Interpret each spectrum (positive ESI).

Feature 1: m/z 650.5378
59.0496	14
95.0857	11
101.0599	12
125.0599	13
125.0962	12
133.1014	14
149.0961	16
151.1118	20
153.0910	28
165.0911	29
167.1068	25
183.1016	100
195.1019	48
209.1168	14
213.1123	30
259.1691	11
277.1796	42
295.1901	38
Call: By mass alone: 95.0857 C7H11+, 59.0496 C3H7O+. Tentative formulas, best first: C39H72NO6+ 0.37. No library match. tR 428 s.

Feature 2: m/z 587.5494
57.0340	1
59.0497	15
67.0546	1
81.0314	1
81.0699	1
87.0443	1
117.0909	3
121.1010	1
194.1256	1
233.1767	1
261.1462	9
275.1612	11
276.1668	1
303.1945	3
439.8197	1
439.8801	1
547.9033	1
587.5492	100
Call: Ion formula probably C36H72N2NaO2+. Another ion of the same compound would help confirm this. tR 430 s.

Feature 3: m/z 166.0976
81.0449	2
83.0606	18	C4H7N2+ (C4H5NO lost)
95.0605	3
97.0761	2
102.9564	2
107.0605	6	C6H7N2+ (C2H5NO lost)
122.0714	62	C6H8N3+ (C2H4O lost)
123.0667	4
123.0751	5
124.0870	100	C6H10N3+ (C2H2O lost)
125.0822	59
125.9723	2
138.1026	4
148.0870	8	C8H10N3+ (H2O lost)
166.0976	35	precursor
Call: C8H12N3O+; most likely C8H11N3O as [M+H]+. No structure assigned. tR 430 s.
Structure candidates for C8H11N3O [M+H]+, most likely first: N-[(2-methylpyrimidin-4-yl)methyl]acetamide, CC(=O)NCc1ccnc(C)n1 0.05 | CC(=O)Cc1cnc(C)nc1N (in silico) 0.05 | Cc1ncc(CCC=O)c(N)n1 (in silico) 0.03 | none of these 0.87

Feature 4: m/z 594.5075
57.0705	6	C4H9+
71.0859	5	C5H11+
87.0441	3
89.0598	23
99.0443	15	C5H7O2+
101.0597	3
133.0859	8
133.1012	6
175.1116	11	C12H15O+
193.1222	13	C12H17O2+
211.1334	17	C12H19O3+
264.2683	12	C18H34N+
309.3261	29
310.3091	100	C20H40NO+
311.3130	28
327.3368	26
328.3405	8
447.3463	3
Call: Ion formula probably C36H68NO5+. This scan alone may not settle the call. tR 430 s.

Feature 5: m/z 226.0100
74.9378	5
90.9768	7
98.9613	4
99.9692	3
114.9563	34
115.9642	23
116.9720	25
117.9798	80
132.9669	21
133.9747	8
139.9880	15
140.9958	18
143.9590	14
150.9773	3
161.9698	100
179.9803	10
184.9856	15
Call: Likely inorganic or metal-containing ion. tR 431 s.

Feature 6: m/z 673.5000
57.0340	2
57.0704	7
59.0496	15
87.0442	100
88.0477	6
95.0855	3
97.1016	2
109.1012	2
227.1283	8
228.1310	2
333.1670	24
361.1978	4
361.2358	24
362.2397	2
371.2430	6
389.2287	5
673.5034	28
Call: By mass alone: 87.0442 C4H7O2+, 59.0496 C3H7O+, 57.0704 C4H9+. Tentative formulas, best first: C39H70NaO7+ 0.12. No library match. tR 433 s.

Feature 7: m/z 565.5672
57.0704	3
71.0858	2
89.0598	5
133.0858	2
281.2948	32	C18H37N2+
282.2786	100	C18H36NO+
283.2819	5
299.3052	24	C18H39N2O+
309.3259	31	C20H41N2+
310.3096	99	C20H40NO+
311.3130	6
327.3369	23	C20H43N2O+
565.5657	12	precursor
Call: [M+H]+ of C36H72N2O2; probably N-[2-(hexadecanoylamino)ethyl]octadecanamide, CCCCCCCCCCCCCCCCCC(=O)NCCNC(=O)CCCCCCCCCCCCCCC or a near isomer. tR 434 s.
Structure candidates for C36H72N2O2 [M+H]+, most likely first: N-[2-(hexadecanoylamino)ethyl]octadecanamide, CCCCCCCCCCCCCCCCCC(=O)NCCNC(=O)CCCCCCCCCCCCCCC 0.73 | none of these 0.27

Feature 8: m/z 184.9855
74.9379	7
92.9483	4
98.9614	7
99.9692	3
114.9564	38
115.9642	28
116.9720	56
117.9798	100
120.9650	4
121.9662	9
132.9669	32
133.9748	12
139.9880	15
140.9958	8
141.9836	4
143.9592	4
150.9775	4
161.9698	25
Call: Likely inorganic or metal-containing ion. tR 434 s.

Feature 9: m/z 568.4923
55.0549	18	C4H7+
57.0340	15	C3H5O+
85.0650	31	C5H9O+
99.0442	100	C5H7O2+
101.0599	43	C5H9O2+
105.0702	16	C8H9+
113.0598	32	C6H9O2+
119.0857	16	C9H11+
129.0549	23	C6H9O3+
133.1014	51
147.1169	26	C11H15+
157.1023	17	C12H13+
175.1119	59	C12H15O+
193.1226	89	C12H17O2+
211.1332	91	C12H19O3+
283.2807	19
284.2864	15
311.3102	17
Call: C34H66NO5+; most likely C34H65NO5 as [M+H]+. No structure assigned. This scan alone may not settle the call. tR 435 s.
Structure candidates for C34H65NO5 [M+H]+, most likely first: CC(C)CCCCCCCCCCCC(=O)OC(CCCCCCCCCCCC(C)C)CC(=O)NCC(=O)O 0.39 | none of these 0.61

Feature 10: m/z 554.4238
57.0340	16	C3H5O+
57.0705	31	C4H9+
59.0497	14	C3H7O+
71.0859	24	C5H11+
73.0288	60	C3H5O2+
81.0701	9	C6H9+
85.1013	16	C6H13+
87.0444	6	C4H7O2+
89.0598	48	C4H9O2+
95.0856	5	C7H11+
109.1015	6	C8H13+
133.0860	31
177.1126	9	C8H17O4+
252.2680	23	C17H34N+
264.2684	100	C18H34N+
282.2800	5	C18H36NO+
327.2010	15	C14H31O8+
518.4906	11
Call: Ion formula probably C28H60NO9+. This scan alone may not settle the call. tR 439 s.

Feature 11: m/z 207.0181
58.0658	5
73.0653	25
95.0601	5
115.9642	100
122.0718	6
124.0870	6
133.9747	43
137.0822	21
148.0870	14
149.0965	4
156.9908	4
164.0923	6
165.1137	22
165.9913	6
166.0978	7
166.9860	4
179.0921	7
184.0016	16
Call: Likely inorganic or metal-containing ion. This scan alone may not settle the call. tR 439 s.

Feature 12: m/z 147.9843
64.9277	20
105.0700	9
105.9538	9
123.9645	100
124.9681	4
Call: Likely inorganic or metal-containing ion. tR 441 s.

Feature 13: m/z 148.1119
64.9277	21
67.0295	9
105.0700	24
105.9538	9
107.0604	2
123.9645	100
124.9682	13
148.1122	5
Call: Ion formula probably C10H14N+. This spectrum alone may not be enough to confirm it. Some main peaks are unassigned, so the spectrum may be mixed. tR 443 s.

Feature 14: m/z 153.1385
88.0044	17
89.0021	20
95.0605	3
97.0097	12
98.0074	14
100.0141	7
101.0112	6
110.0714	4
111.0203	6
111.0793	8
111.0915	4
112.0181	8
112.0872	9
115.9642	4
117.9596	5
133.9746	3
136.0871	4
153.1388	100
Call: The ion is C9H17N2+. This scan alone may not settle the call. tR 443 s.

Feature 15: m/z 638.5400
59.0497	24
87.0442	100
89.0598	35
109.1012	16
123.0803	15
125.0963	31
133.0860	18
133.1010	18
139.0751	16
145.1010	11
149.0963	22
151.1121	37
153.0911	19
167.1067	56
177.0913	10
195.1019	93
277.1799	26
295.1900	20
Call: By mass alone: 145.1010 C11H13+, 109.1012 C8H13+, 89.0598 C4H9O2+, 87.0442 C4H7O2+, 59.0497 C3H7O+. Commonly read as 89.0598 (polyethylene glycol unit), though other structures fit. No formula scored well. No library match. tR 444 s.

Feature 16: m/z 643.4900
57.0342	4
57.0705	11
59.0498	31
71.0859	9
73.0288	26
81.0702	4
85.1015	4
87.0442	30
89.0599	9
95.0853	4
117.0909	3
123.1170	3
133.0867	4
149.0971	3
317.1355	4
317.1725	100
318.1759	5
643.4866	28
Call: By mass alone: 89.0599 C4H9O2+, 87.0442 C4H7O2+, 73.0288 C3H5O2+, 71.0859 C5H11+, 59.0498 C3H7O+, 57.0705 C4H9+. Tentative formulas, best first: C35H67N2O8+ 0.20. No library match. tR 445 s.

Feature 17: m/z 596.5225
69.0703	6	C5H9+
81.0702	16	C6H9+
89.0599	8
95.0493	8	C6H7O+
95.0855	6	C7H11+
97.0648	9	C6H9O+
109.0650	35	C7H9O+
111.0440	7	C6H7O2+
119.0858	9	C9H11+
121.1014	11
135.1170	7	C10H15+
139.0753	10	C8H11O2+
145.1014	28	C11H13+
151.0755	100	C9H11O2+
163.1120	43	C11H15O+
179.1429	6	C12H19O+
181.1227	8	C11H17O2+
221.1539	22	C14H21O2+
Call: Ion formula probably C36H70NO5+. This scan alone may not settle the call. tR 446 s.

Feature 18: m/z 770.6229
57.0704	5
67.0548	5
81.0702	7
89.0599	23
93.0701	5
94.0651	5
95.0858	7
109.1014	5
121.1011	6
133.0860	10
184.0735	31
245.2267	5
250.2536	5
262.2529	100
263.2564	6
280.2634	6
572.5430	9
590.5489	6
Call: By mass alone: 95.0858 C7H11+, 94.0651 C6H8N+, 93.0701 C7H9+, 89.0599 C4H9O2+, 81.0702 C6H9+, 57.0704 C4H9+. Commonly read as 89.0599 (polyethylene glycol unit), though other structures fit. No formula scored well. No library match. tR 450 s.

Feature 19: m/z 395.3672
57.0340	15
57.0704	27	C4H9+
69.0702	32	C5H9+
71.0859	30	C5H11+
81.0701	66	C6H9+
85.1014	28	C6H13+
89.0600	12
95.0857	43	C7H11+
97.1012	15	C7H13+
107.0857	13	C8H11+
109.1014	23	C8H13+
131.0861	11	C10H11+
133.1012	60
145.1014	57	C11H13+
147.1172	45	C11H15+
159.1170	54	C12H15+
173.1328	16	C13H17+
395.3684	100	precursor
Call: C29H47+; most likely C29H50O2 as [M+H-2H2O]+. No structure assigned. Likely class: Steroids and steroid derivatives. tR 451 s.

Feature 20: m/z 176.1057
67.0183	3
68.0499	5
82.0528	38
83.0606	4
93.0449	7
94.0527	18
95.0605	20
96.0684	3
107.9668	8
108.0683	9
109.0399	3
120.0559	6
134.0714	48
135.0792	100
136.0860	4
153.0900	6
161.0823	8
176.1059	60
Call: By mass alone: 68.0499 C4H6N+. No formula scored well. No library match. tR 451 s.

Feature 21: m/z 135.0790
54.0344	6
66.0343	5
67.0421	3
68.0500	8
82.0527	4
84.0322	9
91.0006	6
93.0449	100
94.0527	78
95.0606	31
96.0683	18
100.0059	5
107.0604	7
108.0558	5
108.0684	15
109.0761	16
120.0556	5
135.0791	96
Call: Precursor loses HCN to 108.0684. By mass alone: 107.0604 C6H7N2+, 95.0606 C5H7N2+, 93.0449 C5H5N2+, 68.0500 C4H6N+. No formula scored well. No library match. tR 452 s.

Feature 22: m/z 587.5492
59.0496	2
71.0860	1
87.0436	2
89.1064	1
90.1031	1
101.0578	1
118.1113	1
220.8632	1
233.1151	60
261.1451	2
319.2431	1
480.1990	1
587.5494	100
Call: Ion formula probably C36H72N2NaO2+. Another ion of the same compound would help confirm this. tR 453 s.

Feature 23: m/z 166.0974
59.0609	4
83.0606	18	C4H7N2+ (C4H5NO lost)
97.0762	4
98.0714	3
107.0603	7	C6H7N2+ (C2H5NO lost)
109.0763	3
122.0714	36	C6H8N3+ (C2H4O lost)
123.0664	3
123.0752	4
123.0915	5
124.0870	100	C6H10N3+ (C2H2O lost)
125.0823	82
125.9723	4
138.1026	3
148.0871	11	C8H10N3+ (H2O lost)
149.0823	4
150.1029	3
166.0976	39	precursor
Call: C8H12N3O+; most likely C8H11N3O as [M+H]+. No structure assigned. tR 454 s.
Structure candidates for C8H11N3O [M+H]+, most likely first: N-[(2-methylpyrimidin-4-yl)methyl]acetamide, CC(=O)NCc1ccnc(C)n1 0.05 | CC(=O)Cc1cnc(C)nc1N (in silico) 0.05 | Cc1ncc(CCC=O)c(N)n1 (in silico) 0.03 | none of these 0.87

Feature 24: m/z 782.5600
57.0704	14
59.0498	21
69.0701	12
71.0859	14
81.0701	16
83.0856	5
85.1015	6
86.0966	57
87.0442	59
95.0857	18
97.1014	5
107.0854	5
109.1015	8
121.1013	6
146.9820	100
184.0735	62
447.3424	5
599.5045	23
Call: By mass alone: 109.1015 C8H13+, 97.1014 C7H13+, 95.0857 C7H11+, 87.0442 C4H7O2+, 86.0966 C5H12N+, 85.1015 C6H13+, 81.0701 C6H9+, 71.0859 C5H11+, 69.0701 C5H9+, 59.0498 C3H7O+, 57.0704 C4H9+. No formula scored well. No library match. tR 455 s.

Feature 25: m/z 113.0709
54.0344	13	C3H4N+ (C2H5NO lost)
58.0656	3
60.0449	3
68.0499	2
69.0451	7	C3H5N2+ (C2H4O lost)
70.0529	3
70.0655	15	C4H8N+ (HNCO lost)
71.0607	14	C3H7N2+ (C2H2O lost)
72.0811	7
83.0606	100	C4H7N2+ (CH2O lost)
85.0762	3
89.0020	2
95.0604	7	C5H7N2+ (H2O lost)
96.0808	11
97.0761	3
113.0710	26	precursor
Call: C5H9N2O+; most likely C5H8N2O as [M+H]+. No structure assigned. tR 455 s.

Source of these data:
Source: Homo sapiens
MS platform: Q Exactive
Study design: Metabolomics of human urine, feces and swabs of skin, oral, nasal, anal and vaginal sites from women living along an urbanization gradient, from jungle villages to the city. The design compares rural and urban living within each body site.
Method: C18 positive ESI, Q Exactive
Extract: ethanol-water (9:1)
Clinical group: healthy
Material: arm skin
Dataset: Amerindians UrbanizationGradient
